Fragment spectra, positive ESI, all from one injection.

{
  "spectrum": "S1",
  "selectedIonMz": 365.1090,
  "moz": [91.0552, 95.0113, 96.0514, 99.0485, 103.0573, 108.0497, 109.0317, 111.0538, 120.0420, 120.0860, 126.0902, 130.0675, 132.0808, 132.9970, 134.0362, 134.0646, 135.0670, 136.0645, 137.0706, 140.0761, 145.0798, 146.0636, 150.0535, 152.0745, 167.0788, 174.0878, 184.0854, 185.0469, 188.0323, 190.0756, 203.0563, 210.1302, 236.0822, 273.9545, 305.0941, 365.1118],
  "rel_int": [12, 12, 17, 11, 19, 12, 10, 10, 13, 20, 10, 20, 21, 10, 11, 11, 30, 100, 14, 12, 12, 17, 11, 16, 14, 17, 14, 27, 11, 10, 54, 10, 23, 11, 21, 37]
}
By mass alone: 174.0878 C6H12N3O3+, 91.0552 C7H7+. Eluted at 0.8 min.

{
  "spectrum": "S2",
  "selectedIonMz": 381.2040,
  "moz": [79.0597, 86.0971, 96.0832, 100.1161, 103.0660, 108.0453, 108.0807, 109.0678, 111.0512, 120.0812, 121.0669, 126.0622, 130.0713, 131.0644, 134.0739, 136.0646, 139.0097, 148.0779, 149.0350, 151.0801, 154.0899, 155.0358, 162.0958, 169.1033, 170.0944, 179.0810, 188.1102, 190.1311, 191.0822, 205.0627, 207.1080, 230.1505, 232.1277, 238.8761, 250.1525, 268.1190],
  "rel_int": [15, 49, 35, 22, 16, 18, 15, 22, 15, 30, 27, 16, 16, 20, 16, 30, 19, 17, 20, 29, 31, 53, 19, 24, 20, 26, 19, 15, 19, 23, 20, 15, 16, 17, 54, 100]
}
By mass alone: 120.0812 C8H10N+, 108.0453 C6H6NO+, 86.0971 C5H12N+. Commonly read as 120.0812 (phenylalanine immonium), 86.0971 (leucine or isoleucine immonium), though other structures fit. Eluted at 1.2 min.

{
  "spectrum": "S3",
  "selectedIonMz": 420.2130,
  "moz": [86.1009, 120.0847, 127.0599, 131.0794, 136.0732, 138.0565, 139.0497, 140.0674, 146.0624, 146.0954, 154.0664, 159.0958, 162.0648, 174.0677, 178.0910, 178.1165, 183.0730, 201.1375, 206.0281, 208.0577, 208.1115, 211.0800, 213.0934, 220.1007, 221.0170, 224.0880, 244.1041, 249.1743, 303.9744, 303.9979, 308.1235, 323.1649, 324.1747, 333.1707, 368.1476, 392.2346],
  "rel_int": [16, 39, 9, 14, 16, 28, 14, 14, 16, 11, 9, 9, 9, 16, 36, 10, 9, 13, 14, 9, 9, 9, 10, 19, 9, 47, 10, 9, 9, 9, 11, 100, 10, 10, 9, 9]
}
By mass alone: 138.0565 C7H8NO2+. Eluted at 1.3 min.

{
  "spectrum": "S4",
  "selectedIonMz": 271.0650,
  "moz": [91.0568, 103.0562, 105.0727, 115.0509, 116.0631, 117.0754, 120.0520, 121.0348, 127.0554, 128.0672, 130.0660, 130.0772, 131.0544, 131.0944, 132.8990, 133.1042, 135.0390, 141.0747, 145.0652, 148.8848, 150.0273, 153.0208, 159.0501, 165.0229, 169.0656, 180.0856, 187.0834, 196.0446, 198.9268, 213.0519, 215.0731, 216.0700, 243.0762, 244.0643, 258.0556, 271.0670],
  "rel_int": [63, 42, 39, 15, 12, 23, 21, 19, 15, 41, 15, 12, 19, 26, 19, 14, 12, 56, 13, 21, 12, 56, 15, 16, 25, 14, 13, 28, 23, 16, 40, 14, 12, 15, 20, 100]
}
By mass alone: 130.0660 C9H8N+, 127.0554 C10H7+, 115.0509 C4H7N2O2+. Commonly read as 130.0660 (indole methylene), though other structures fit. Eluted at 1.5 min.

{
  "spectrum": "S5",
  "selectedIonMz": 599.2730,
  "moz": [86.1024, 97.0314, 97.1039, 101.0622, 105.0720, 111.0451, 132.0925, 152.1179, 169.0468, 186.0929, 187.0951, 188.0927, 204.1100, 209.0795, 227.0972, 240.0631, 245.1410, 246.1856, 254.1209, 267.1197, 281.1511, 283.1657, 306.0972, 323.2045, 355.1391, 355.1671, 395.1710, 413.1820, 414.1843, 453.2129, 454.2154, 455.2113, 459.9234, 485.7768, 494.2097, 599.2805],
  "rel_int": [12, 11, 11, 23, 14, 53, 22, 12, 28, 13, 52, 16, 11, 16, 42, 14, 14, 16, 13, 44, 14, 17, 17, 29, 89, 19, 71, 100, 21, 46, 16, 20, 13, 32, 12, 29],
  "annotation": ["", "", "", "", "", "C6H7O2+", "", "", "", "", "C7H16NaO4+", "", "", "C9H14NaO4+", "", "", "C12H21O5+", "", "", "C21H15+", "", "", "C12H18O9+•", "", "C15H24NaO8+", "", "", "", "", "C21H34NaO9+ (loss of C6H10O4)", "", "", "", "", "", ""]
}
Ion C27H44NaO13+, likely [M+Na]+ of C27H44O13; structure open. Likely class: Carboxylic acids and derivatives. A better scan would help confirm this. Eluted at 2.0 min.

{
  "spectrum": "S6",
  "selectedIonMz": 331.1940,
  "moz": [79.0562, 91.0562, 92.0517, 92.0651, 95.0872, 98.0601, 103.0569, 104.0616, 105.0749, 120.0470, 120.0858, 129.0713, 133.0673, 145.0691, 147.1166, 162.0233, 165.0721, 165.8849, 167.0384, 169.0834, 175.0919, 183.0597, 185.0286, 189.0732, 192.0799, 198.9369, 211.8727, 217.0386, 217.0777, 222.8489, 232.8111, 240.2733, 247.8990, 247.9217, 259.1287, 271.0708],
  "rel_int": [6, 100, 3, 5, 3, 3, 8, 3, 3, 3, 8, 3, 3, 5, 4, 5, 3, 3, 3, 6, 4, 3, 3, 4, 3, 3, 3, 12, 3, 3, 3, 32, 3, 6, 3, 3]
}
Tentative composition C21H23N4+. Much of the strong signal is not assigned to this ion. Eluted at 2.1 min.

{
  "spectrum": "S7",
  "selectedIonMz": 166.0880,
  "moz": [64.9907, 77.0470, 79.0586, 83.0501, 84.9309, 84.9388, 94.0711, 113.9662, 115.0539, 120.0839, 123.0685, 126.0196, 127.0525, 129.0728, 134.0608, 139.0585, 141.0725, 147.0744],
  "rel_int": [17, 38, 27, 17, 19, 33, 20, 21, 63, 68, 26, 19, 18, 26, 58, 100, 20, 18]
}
Ion C9H12NO2+, likely [M+H]+ of C9H11NO2; structure open. Much of the strong signal is not assigned to this ion. Eluted at 2.4 min.

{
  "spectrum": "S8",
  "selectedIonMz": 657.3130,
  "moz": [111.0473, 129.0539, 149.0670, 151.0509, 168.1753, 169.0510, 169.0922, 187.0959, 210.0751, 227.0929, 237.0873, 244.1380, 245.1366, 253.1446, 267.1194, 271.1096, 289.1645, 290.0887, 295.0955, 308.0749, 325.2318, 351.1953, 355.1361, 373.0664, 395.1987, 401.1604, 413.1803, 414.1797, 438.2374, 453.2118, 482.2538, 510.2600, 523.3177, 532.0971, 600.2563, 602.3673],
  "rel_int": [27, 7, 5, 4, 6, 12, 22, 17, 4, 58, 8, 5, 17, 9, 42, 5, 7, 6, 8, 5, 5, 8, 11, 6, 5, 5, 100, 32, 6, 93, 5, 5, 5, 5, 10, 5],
  "annotation": ["", "C4H10NaO3+", "", "", "", "C8H9O4+", "", "C7H16NaO4+", "", "C11H15O5+", "", "", "C10H22NaO5+", "C14H21O4+", "C21H15+", "", "C12H26NaO6+", "", "", "", "", "", "C24H19O3+", "", "", "", "C18H30NaO9+", "", "", "C21H34NaO9+", "", "", "", "", "", ""]
}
Tentative composition C30H50NaO14+. Eluted at 2.4 min.

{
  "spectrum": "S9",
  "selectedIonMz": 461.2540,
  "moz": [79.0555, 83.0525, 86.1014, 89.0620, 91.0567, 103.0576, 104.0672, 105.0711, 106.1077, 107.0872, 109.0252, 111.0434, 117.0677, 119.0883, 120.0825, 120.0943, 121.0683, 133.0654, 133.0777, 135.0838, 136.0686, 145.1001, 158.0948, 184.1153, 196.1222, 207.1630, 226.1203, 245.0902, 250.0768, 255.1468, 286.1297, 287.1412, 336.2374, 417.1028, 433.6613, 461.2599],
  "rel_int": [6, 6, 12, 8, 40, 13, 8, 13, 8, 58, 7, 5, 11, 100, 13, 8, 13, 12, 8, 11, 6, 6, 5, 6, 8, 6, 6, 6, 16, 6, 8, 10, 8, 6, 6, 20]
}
By mass alone: 105.0711 C8H9+, 79.0555 C6H7+. Eluted at 3.4 min.

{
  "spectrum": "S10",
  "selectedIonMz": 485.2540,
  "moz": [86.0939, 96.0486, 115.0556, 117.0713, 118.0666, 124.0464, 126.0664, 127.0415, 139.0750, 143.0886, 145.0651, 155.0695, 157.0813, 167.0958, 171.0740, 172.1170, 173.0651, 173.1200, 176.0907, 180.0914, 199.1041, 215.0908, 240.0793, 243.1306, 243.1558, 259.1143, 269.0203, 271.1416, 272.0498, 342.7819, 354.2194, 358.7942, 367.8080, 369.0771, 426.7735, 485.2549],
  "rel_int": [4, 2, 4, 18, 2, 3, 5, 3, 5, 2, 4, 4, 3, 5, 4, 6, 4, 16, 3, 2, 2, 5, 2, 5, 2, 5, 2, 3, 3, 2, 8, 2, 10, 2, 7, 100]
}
By mass alone: 126.0664 C5H8N3O+, 118.0666 C8H8N+, 117.0713 C9H9+, 115.0556 C9H7+. Eluted at 3.4 min.

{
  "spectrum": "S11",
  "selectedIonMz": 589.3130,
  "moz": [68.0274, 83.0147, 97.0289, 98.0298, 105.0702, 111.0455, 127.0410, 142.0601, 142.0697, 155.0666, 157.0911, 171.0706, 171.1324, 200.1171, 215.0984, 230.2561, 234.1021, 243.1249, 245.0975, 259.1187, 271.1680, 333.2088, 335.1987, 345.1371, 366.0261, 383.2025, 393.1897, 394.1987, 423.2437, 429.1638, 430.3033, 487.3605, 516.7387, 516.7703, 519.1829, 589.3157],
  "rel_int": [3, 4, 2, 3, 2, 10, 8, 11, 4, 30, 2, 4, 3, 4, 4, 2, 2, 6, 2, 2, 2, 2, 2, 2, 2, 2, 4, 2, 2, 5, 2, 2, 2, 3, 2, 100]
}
By mass alone: 111.0455 C6H7O2+, 105.0702 C8H9+, 97.0289 C5H5O2+. Eluted at 6.0 min.

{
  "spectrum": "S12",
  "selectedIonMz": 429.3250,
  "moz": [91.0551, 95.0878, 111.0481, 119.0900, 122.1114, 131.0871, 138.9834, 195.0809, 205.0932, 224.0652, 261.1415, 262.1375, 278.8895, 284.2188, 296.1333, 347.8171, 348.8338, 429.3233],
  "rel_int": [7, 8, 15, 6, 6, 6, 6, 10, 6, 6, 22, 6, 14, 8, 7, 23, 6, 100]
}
By mass alone: 131.0871 C10H11+, 91.0551 C7H7+. Commonly read as 91.0551 (benzyl or tropylium), though other structures fit. Eluted at 7.2 min.

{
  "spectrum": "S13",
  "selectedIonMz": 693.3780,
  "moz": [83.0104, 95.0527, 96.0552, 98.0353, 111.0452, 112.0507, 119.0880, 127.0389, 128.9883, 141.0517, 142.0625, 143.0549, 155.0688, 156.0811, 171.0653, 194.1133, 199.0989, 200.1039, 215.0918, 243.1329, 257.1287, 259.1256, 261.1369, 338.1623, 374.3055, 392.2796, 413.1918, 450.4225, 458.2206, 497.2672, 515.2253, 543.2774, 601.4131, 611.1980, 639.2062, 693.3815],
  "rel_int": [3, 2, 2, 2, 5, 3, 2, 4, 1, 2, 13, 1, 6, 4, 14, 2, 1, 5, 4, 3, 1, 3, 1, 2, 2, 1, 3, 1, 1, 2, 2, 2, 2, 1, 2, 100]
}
By mass alone: 156.0811 C11H10N+, 112.0507 C4H6N3O+, 111.0452 C6H7O2+, 98.0353 C3H4N3O+. Eluted at 8.2 min.

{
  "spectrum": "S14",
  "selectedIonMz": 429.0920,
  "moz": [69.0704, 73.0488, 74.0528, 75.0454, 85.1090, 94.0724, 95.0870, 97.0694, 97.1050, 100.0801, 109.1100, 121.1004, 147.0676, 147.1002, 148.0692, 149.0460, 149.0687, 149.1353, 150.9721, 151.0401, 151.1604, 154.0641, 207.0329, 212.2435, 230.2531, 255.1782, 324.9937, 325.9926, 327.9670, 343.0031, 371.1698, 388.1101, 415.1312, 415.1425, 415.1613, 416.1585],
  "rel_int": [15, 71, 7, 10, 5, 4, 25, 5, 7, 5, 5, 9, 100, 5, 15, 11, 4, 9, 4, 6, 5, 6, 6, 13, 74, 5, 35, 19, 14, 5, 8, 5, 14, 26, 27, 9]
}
Reads as siloxane background ion. Eluted at 13.4 min.

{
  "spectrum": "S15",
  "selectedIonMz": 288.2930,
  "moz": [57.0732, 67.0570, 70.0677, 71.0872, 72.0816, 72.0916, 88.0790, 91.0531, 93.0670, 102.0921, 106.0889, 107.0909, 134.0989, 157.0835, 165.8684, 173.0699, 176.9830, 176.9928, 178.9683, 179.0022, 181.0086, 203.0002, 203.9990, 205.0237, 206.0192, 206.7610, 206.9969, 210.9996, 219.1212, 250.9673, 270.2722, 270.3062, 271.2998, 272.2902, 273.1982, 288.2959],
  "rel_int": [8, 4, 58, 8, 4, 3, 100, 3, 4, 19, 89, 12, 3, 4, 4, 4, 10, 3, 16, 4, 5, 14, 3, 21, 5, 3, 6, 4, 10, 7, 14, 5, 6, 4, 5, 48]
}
Tentative composition C17H38NO2+. Much of the strong signal is not assigned to this ion. Eluted at 13.5 min.

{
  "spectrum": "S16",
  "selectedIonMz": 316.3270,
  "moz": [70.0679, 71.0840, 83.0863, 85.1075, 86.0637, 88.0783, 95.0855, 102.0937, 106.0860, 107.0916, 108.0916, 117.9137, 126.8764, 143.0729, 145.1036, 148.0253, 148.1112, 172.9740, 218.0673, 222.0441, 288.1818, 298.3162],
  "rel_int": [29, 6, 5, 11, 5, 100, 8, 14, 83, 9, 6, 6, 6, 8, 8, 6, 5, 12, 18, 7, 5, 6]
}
By mass alone: 95.0855 C7H11+, 83.0863 C6H11+. Eluted at 14.8 min.

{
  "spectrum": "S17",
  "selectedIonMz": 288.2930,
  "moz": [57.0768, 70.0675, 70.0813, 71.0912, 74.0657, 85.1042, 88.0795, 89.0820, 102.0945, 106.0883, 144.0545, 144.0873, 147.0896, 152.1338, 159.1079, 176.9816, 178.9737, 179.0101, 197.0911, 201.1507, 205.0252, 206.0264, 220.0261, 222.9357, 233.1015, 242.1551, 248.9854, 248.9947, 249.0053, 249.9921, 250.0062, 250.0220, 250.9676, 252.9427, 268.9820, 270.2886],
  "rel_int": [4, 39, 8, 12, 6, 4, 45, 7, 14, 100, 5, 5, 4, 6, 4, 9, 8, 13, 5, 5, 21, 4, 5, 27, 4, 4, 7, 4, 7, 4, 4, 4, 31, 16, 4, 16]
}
Tentative composition C17H38NO2+. Much of the strong signal is not assigned to this ion. Eluted at 15.4 min.

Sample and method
MS platform: Xevo G2 Q-Tof
Preparation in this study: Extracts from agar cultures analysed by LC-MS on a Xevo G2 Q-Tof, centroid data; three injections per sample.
Run type: medium control
Medium: PDA
Data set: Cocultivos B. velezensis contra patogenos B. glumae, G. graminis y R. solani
